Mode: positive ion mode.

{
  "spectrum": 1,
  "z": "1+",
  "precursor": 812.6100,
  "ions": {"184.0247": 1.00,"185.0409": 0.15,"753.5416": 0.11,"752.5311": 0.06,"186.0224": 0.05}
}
A weak lead: PC 38:4, C46H84NO8P, [M+H]+. What was isolated is the M+2 isotope of that ion. Elutes at 20.7 min.

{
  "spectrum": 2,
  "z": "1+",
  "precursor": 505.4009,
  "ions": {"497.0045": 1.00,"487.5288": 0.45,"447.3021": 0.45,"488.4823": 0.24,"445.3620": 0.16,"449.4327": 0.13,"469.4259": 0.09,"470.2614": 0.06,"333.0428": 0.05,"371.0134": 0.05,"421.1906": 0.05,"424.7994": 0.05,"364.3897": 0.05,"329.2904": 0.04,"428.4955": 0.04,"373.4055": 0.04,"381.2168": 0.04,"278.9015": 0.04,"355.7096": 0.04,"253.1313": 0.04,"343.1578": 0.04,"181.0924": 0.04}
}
Ion formula probably C30H53N2O4+. A better scan would help confirm this. Much of the strong signal is not assigned to this ion. Elutes at 20.6 min.

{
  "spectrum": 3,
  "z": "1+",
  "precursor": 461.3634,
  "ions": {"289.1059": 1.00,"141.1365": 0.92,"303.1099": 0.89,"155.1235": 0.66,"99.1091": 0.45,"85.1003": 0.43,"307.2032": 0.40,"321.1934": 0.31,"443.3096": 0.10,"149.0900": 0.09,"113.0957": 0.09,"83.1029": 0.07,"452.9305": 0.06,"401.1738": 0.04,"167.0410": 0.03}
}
Ion formula C29H49O4+; adduct and structure open. A better scan would help confirm this. Much of the strong signal is not assigned to this ion. Elutes at 20.0 min.

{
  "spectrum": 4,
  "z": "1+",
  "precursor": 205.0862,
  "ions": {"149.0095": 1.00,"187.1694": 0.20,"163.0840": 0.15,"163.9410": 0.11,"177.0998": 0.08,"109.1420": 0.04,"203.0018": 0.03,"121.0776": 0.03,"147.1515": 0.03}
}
Ion formula probably C12H13O3+. A better scan would help confirm this. Much of the strong signal is not assigned to this ion. Elutes at 20.7 min.

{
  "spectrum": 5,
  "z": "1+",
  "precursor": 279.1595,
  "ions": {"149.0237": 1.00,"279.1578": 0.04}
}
Likely formula C16H22O4 ([M+H]+, ion C16H23O4+). Class: Benzene and substituted derivatives. Elutes at 20.1 min.
Ranked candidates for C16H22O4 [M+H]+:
  Dibutyl phthalate, CCCCOC(=O)c1ccccc1C(=O)OCCCC, p=30%
  Diisobutyl phthalate, CC(C)COC(=O)c1ccccc1C(=O)OCC(C)C, p=7%
  Octyl hydrogen phthalate, CCCCCCCCOC(=O)c1ccccc1C(=O)O, p=6%
  not listed, p=57%
Fragment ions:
  149.0237 C8H5O3+
  279.1578 precursor

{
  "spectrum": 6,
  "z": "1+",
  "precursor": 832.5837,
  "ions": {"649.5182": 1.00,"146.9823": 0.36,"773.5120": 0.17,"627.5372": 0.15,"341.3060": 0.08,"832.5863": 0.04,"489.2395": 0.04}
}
A weak lead: PC 38:4, C46H84NO8P, [M+Na]+. Elutes at 20.5 min.
Fragment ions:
  146.9823 C2H5NaO4P+
  341.3060 C21H41O3+
  489.2395 C25H39NaO6P+
  627.5372 C41H71O4+
  773.5120 C43H75NaO8P+ (C3H9N lost)
  832.5863 precursor

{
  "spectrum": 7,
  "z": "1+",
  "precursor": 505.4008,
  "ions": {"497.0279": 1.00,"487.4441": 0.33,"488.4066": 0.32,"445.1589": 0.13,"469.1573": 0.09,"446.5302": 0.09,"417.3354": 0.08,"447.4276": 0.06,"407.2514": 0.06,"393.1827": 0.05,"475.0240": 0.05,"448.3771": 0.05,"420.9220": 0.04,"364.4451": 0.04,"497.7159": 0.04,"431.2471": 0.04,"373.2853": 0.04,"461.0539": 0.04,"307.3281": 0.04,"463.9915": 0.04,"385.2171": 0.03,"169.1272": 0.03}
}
Ion formula probably C30H53N2O4+. A better scan would help confirm this. Much of the strong signal is not assigned to this ion. Elutes at 19.9 min.

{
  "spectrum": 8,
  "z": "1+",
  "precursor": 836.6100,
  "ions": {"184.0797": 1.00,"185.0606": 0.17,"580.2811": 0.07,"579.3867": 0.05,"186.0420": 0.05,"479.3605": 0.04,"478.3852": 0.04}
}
Ion formula probably C44H86NO13+. A better scan would help confirm this. Elutes at 20.1 min.

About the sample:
Organism or sample type: Homo sapiens
Instrument: LTQ Velos ETD
Method: lipidomics LC-MS/MS positive mode
Material: cerebrospinal fluid
Clinical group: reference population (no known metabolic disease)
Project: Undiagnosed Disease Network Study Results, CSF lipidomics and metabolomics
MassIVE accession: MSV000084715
